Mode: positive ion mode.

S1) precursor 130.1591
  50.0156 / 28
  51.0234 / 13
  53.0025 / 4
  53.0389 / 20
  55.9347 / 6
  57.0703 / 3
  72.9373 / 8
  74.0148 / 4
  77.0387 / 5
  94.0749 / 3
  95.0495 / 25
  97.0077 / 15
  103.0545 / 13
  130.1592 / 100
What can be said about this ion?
Tentative composition C8H20N+. A better scan would help confirm this. Elutes at 430 s.

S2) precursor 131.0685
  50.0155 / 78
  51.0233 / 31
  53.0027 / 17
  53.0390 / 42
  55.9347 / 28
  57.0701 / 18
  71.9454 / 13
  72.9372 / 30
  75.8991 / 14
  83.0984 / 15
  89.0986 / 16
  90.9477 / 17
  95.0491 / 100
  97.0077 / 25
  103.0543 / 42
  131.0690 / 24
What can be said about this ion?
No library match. Formula: undetermined. Fragments with one fitting formula: 57.0701 C4H9+. Elutes at 431 s.

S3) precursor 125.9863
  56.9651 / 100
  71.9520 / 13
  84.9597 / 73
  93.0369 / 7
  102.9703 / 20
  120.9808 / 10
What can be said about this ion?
Likely inorganic or metal-containing ion. Confidence 0.80. Elutes at 431 s.

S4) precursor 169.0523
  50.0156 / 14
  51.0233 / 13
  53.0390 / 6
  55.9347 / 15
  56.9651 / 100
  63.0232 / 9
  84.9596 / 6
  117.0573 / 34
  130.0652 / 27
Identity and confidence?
Reads as calcium adduct ion (CaC5H11N3O+). Confidence 0.53. Elutes at 431 s.

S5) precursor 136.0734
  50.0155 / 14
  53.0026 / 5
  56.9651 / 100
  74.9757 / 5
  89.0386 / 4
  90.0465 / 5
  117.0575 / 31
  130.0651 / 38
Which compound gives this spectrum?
Tentative composition C6H11NNaO+. This ion alone may not settle the call. Much of the strong signal is not assigned to this ion. Elutes at 431 s.

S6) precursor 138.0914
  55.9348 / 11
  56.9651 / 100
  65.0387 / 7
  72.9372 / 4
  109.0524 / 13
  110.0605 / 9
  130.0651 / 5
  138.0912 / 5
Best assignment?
Ion formula C8H12NO+; adduct and structure open. Much of the strong signal is not assigned to this ion. Elutes at 432 s.

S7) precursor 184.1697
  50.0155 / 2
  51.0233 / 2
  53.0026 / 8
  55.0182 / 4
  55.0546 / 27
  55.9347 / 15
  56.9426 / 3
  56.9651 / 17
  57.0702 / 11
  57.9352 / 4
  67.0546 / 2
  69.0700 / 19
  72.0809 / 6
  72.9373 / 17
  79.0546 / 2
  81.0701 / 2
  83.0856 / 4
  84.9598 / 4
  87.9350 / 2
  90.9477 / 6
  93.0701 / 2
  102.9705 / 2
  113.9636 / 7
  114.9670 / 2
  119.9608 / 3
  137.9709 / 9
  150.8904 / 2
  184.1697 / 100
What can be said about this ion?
Ion C11H22NO+, likely [M+H]+ of C11H21NO; structure open. Elutes at 432 s.

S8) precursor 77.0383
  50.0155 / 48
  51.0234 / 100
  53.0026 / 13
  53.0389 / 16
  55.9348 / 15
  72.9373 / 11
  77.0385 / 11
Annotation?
Tentatively Phenol, Oc1ccccc1 (C6H6O, [M+H-H2O]+). Confidence 0.68. Elutes at 433 s.
Peak formulas, by exact mass: 77.0385: C6H5+ (precursor); 51.0234: C4H3+; 50.0155: C4H2+•
Ranked candidates for C6H6O [M+H-H2O]+: 68% Phenol, Oc1ccccc1; 32% none of these

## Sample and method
Sample origin: Homo sapiens
MS platform: Q Exactive
Clinical group: first episode psychosis
Material: plasma
Data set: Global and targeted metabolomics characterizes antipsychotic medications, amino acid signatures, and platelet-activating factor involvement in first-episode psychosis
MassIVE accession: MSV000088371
